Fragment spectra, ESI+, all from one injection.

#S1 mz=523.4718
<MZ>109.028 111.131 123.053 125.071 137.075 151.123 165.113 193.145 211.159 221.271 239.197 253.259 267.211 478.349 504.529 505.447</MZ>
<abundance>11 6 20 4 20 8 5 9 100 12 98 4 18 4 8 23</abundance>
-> The ion is C33H63O4+. This scan alone may not settle the call. Retention time: 3711 s.

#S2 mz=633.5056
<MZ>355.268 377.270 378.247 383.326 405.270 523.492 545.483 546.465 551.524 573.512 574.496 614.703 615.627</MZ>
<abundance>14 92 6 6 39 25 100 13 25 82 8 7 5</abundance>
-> The ion is C37H70NaO6+. This scan alone may not settle the call. Retention time: 3715 s.

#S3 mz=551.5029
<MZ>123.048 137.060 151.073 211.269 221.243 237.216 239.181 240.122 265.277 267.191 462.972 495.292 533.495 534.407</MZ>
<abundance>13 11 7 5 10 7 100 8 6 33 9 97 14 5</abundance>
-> Tentative composition C35H67O4+. Retention time: 3722 s.

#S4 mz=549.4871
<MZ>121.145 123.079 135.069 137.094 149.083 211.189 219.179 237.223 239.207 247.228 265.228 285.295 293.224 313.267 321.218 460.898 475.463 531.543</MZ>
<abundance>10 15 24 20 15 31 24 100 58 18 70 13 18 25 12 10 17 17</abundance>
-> The ion is C35H65O4+. This scan alone may not settle the call. Retention time: 3724 s.

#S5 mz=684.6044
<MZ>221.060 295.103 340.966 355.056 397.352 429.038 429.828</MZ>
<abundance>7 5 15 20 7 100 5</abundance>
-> Likely siloxane background ion. This scan alone may not settle the call. Confidence 0.93. Retention time: 3726 s.

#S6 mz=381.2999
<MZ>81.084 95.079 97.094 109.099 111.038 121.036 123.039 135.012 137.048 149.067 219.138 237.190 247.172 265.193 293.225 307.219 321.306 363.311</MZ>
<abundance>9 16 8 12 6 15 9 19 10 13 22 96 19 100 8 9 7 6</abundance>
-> The ion is C23H41O4+. This scan alone may not settle the call. Much of the strong signal is not assigned to this ion. Retention time: 3729 s.

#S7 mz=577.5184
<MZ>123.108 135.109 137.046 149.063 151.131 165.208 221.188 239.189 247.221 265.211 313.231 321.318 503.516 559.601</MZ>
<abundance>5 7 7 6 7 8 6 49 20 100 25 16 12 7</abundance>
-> The ion is C37H69O4+. This scan alone may not settle the call. Retention time: 3729 s.

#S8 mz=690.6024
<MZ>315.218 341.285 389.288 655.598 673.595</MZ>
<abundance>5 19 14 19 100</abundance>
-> Tentative composition C43H80NO5+. Retention time: 3740 s.

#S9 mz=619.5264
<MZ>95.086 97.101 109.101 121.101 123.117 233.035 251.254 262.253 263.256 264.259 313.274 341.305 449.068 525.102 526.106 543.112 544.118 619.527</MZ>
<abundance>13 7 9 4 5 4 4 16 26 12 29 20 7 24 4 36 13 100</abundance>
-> The ion is C37H72NaO5+. Retention time: 3753 s.

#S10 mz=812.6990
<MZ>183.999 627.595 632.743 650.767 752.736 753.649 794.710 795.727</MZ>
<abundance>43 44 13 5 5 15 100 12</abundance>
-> Tentative composition C48H94NO8+. This scan alone may not settle the call. Much of the strong signal is not assigned to this ion. Retention time: 3756 s.

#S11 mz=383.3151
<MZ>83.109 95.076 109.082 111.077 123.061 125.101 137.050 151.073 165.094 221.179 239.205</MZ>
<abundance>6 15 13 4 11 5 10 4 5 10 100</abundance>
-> The ion is C23H43O4+. This scan alone may not settle the call. Much of the strong signal is not assigned to this ion. Retention time: 3762 s.

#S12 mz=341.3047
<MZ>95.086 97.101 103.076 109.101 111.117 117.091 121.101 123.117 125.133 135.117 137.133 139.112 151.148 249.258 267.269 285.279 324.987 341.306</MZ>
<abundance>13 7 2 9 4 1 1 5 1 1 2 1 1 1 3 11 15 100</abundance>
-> The ion is C21H41O3+. Likely class: Glycerolipids. Confidence 1.00. Retention time: 3762 s.
Assigned peaks: m/z 341.306 C21H41O3+ (precursor); m/z 285.279 C18H37O2+; m/z 267.269 C18H35O+; m/z 249.258 C18H33+; m/z 151.148 C11H19+; m/z 139.112 C9H15O+; m/z 137.133 C10H17+; m/z 135.117 C10H15+; m/z 125.133 C9H17+; m/z 123.117 C9H15+; m/z 121.101 C9H13+; m/z 117.091 C6H13O2+; m/z 111.117 C8H15+; m/z 109.101 C8H13+; m/z 103.076 C5H11O2+; m/z 97.101 C7H13+; m/z 95.086 C7H11+

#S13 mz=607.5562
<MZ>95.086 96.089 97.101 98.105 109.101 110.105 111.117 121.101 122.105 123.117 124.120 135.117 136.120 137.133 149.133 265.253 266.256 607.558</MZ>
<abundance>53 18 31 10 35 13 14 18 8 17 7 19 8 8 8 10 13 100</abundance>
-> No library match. Tentative formulas, best first: C41H71N2O+ (59% of fragment height). Fragments with one fitting formula: 149.133 C11H17+, 137.133 C10H17+, 135.117 C10H15+, 123.117 C9H15+, 121.101 C9H13+, 111.117 C8H15+, 109.101 C8H13+, 97.101 C7H13+, 95.086 C7H11+. Retention time: 3765 s.

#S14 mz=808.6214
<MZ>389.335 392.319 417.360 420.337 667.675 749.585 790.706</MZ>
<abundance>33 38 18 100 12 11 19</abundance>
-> Tentative composition C47H87NO7P+. This scan alone may not settle the call. Confidence 0.69. Retention time: 3768 s.
Assigned peaks: m/z 749.585 C45H82O6P+

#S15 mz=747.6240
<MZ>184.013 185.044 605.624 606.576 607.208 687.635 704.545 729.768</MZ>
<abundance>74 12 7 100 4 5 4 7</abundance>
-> Tentative composition C45H83N2O6+. Another ion of the same compound would help confirm this. Confidence 0.65. Retention time: 3770 s.
Assigned peaks: m/z 606.576 C43H74O+•; m/z 605.624 C41H81O2+; m/z 185.044 C8H9O5+

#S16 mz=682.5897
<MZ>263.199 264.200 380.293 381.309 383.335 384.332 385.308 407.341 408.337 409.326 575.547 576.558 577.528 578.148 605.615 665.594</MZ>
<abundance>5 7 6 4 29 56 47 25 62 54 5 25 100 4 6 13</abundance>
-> Tentative composition C41H78NO6+. The selected precursor is its M+2 isotope peak. Retention time: 3773 s.

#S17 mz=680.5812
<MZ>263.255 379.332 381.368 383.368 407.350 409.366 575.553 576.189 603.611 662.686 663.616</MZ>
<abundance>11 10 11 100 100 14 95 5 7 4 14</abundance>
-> The ion is C41H78NO6+. This scan alone may not settle the call. Retention time: 3785 s.

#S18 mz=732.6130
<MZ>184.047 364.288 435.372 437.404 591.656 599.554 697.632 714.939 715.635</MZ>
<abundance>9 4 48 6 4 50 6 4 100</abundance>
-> The ion is C45H82NO6+. This scan alone may not settle the call. Much of the strong signal is not assigned to this ion. Retention time: 3785 s.

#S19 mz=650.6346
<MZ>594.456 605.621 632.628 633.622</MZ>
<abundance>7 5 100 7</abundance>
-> Tentative composition C42H82NO3+. The selected precursor is its M+2 isotope peak. Retention time: 3789 s.

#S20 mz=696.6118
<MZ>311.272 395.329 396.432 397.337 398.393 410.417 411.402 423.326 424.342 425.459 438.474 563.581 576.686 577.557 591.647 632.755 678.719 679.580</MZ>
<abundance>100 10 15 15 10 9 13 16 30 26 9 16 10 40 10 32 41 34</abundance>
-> Tentative composition C42H82NO6+. Retention time: 3792 s.

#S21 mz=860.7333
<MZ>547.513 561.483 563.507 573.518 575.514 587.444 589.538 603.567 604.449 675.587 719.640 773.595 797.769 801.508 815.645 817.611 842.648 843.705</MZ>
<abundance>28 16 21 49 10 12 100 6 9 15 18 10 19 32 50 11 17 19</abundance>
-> Tentative composition C53H98NO7+. Retention time: 3793 s.

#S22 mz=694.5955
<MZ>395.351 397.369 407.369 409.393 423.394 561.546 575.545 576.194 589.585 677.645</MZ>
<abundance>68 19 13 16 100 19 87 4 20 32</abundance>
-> The ion is C42H80NO6+. Likely class: Glycerolipids. This scan alone may not settle the call. Confidence 0.96. Retention time: 3797 s.
Assigned peaks: m/z 575.545 C41H69N+•; m/z 397.369 C25H49O3+; m/z 395.351 C25H47O3+

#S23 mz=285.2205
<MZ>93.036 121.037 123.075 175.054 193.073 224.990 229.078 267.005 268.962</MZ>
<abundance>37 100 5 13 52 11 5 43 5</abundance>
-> The ion is C20H29O+. This scan alone may not settle the call. Much of the strong signal is not assigned to this ion. Retention time: 3800 s.

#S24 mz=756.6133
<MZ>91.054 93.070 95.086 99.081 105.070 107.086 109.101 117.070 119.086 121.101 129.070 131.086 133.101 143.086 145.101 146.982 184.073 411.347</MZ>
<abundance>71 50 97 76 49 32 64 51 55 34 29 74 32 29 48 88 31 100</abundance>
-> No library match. No confident formula. Fragments with one fitting formula: 145.101 C11H13+, 143.086 C11H11+, 133.101 C10H13+, 131.086 C10H11+, 129.070 C10H9+, 121.101 C9H13+, 119.086 C9H11+, 117.070 C9H9+, 109.101 C8H13+, 107.086 C8H11+, 105.070 C8H9+, 99.081 C6H11O+, 95.086 C7H11+, 93.070 C7H9+, 91.054 C7H7+. Possible markers: 91.054 (benzyl or tropylium). Retention time: 3813 s.

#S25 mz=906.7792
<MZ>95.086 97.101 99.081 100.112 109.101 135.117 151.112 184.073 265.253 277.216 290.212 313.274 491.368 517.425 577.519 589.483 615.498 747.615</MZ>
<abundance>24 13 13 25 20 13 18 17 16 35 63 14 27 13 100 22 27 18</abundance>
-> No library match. No confident formula. Fragments with one fitting formula: 151.112 C10H15O+, 135.117 C10H15+, 109.101 C8H13+, 100.112 C6H14N+, 99.081 C6H11O+, 97.101 C7H13+, 95.086 C7H11+. Retention time: 3820 s.

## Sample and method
Source: Mus musculus
MS platform: LTQ Orbitrap Velos Pro
Preparation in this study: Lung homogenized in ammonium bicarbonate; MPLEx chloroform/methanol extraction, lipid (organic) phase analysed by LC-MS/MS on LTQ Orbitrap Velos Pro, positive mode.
Sample: method: lipidomics LC-MS/MS positive mode, LTQ Orbitrap Velos Pro; time: 1 days; material: lung
Study: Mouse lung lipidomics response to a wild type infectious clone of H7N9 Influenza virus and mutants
